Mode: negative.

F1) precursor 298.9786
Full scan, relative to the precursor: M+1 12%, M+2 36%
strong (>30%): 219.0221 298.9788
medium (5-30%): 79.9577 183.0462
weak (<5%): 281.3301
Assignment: Mass differences fit SO3 to 219.0221. Tentative composition C12H8ClO5S-. This scan alone may not settle the call. (p = 0.77). Eluted at 1.5 min. Collision energy 53.

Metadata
Sample origin: Rattus norvegicus
MS platform: Thermo Q Exactive Orbitrap
Preparation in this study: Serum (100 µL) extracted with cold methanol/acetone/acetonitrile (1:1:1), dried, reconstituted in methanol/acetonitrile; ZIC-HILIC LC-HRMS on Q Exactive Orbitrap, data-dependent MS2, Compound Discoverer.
Health: control (group housed)
Treatment: vehicle (saline)
Time: 3 weeks treatment
Material: serum
Sample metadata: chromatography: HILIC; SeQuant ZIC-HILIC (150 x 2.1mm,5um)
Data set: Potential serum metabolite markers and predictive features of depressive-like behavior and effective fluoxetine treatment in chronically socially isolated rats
